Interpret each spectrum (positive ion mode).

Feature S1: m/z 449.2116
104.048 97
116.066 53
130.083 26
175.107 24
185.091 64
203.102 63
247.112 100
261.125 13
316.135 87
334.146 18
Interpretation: Candidate ion formulas, none certain: C23H33N2O5S+, score 0.09. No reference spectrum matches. Elutes at 1.4 min.

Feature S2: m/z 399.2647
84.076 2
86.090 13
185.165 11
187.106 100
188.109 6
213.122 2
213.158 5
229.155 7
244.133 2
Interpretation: Candidate ion formulas, none certain: C24H35N2O3+, score 0.36. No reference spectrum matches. Elutes at 1.4 min.

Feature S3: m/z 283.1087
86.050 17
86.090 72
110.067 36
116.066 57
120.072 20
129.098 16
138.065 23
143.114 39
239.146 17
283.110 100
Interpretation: Formula: undetermined. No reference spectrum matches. Elutes at 1.6 min.

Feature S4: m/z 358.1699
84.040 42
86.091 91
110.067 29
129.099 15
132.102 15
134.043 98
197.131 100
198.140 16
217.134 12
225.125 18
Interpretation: Formula: undetermined. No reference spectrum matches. Elutes at 1.7 min.

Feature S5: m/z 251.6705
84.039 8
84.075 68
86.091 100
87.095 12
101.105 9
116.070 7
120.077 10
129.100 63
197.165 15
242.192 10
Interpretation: Formula: undetermined. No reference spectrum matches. Elutes at 1.7 min.

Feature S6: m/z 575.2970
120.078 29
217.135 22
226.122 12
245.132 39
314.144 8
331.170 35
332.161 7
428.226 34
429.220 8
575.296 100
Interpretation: Formula: undetermined. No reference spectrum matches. Elutes at 1.8 min.

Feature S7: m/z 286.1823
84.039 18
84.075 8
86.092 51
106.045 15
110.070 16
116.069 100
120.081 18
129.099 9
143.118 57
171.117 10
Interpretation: Formula: undetermined. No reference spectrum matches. Elutes at 1.8 min.

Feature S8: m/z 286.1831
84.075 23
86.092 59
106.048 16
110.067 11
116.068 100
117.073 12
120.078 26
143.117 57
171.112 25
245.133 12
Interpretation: Formula: undetermined. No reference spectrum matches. Elutes at 1.8 min.

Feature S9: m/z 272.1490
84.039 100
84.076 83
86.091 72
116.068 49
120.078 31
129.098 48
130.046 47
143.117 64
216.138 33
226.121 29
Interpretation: Formula: undetermined. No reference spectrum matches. Elutes at 1.8 min.

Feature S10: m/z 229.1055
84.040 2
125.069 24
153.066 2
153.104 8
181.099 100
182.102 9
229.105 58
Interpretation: Candidate ion formulas, none certain: C15H17S+, score 0.10. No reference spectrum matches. Elutes at 1.9 min.

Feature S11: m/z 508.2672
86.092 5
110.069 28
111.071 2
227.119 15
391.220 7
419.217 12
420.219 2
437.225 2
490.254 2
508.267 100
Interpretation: Candidate ion formulas, none certain: C21H44NNaO9P+, score 0.22. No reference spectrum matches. Elutes at 1.9 min.

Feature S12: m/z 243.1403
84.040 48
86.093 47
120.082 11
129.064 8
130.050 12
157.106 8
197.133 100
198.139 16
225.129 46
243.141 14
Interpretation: Losses from the precursor: H2O to 225.129. Formula: undetermined. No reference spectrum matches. Elutes at 1.9 min.

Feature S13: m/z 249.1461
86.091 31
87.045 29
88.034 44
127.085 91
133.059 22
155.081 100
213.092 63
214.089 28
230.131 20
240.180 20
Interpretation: Low-mass fragments fit 87.045 C4H7O2+. Formula: undetermined. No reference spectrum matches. Elutes at 1.9 min.

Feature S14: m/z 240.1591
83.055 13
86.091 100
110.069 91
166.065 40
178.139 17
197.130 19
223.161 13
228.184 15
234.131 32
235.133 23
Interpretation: Best ion formula, uncertain: C13H22NO3+. Much of the strong signal is not assigned to this ion. Elutes at 1.9 min.

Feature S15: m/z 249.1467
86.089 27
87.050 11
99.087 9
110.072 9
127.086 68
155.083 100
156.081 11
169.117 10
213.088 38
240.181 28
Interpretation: Formula: undetermined. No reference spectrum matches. Elutes at 1.9 min.

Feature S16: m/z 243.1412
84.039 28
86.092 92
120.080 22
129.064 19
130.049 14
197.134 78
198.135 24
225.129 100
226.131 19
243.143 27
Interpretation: Losses from the precursor: H2O to 225.129, CH2O2 to 197.134. Formula: undetermined. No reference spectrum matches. Elutes at 2.0 min.

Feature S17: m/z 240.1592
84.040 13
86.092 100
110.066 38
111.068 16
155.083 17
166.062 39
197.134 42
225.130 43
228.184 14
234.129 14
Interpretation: Best ion formula, uncertain: C13H22NO3+. Much of the strong signal is not assigned to this ion. Elutes at 2.0 min.

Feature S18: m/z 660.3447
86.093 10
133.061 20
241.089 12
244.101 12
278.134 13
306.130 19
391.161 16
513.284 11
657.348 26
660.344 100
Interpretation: Formula: undetermined. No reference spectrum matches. Elutes at 2.0 min.

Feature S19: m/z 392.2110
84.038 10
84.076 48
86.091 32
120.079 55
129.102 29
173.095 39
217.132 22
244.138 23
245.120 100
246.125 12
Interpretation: Formula: undetermined. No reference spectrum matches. Elutes at 2.0 min.

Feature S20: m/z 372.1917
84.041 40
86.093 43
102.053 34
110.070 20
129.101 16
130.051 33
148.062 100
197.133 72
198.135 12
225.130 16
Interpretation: Formula: undetermined. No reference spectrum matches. Elutes at 2.1 min.

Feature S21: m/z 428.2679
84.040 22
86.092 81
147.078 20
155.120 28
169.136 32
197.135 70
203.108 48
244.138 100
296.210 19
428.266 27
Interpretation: Formula: undetermined. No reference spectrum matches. Elutes at 2.1 min.

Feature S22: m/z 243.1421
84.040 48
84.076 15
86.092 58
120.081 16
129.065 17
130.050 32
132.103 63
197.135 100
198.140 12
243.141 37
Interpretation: Losses from the precursor: CH2O2 to 197.135. Low-mass fragments fit 132.103 C6H14NO2+. Formula: undetermined. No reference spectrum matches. Elutes at 2.1 min.

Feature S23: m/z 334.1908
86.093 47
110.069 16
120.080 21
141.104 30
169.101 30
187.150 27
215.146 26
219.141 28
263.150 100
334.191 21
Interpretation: Low-mass fragments fit 169.101 C13H13+, 120.080 C8H10N+. Formula: undetermined. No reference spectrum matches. Elutes at 2.2 min.

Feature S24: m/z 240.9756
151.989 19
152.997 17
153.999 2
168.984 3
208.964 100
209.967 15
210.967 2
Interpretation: Reads as inorganic or metal-containing ion. This scan alone may not settle the call. Elutes at 3.6 min.

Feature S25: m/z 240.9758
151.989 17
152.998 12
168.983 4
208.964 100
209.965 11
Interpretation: Reads as inorganic or metal-containing ion. Elutes at 3.6 min.

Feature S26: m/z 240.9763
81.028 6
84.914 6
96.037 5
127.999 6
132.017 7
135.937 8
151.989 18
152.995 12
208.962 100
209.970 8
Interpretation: Reads as inorganic or metal-containing ion. Elutes at 3.6 min.

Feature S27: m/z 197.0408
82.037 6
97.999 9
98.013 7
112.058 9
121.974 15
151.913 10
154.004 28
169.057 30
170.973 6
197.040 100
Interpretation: Formula: undetermined. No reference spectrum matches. Elutes at 4.0 min.

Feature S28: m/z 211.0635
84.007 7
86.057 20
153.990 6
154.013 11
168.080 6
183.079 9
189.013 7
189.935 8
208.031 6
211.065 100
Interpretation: Formula: undetermined. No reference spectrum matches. Elutes at 4.8 min.

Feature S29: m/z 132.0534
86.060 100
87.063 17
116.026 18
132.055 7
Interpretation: Best ion formula, uncertain: C5H7N3Na+. Much of the strong signal is not assigned to this ion. Elutes at 5.4 min.

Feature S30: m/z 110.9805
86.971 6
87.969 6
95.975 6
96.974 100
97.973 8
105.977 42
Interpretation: Reads as inorganic or metal-containing ion. Elutes at 5.8 min.

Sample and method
Organism listed for the study: Homo sapiens
Acquired on: maXis
Study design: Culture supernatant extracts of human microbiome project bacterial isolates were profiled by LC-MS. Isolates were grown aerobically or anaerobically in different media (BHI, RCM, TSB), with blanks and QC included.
Preparation in this study: Culture supernatant cleaned by Oasis HLB SPE (wash 5% methanol, elute 100% methanol); reverse phase C18 LC-MS, positive ESI, maXis Impact HD.
Run details: extract: SPE, 100% methanol elution; setting: aerobic; medium: tryptic soy broth; material: culture supernatant; strain: Staphylococcus epidermidis NIH05001; method: C18 reverse phase, positive ESI, maXis Impact HD
Project: HMP cultures full set
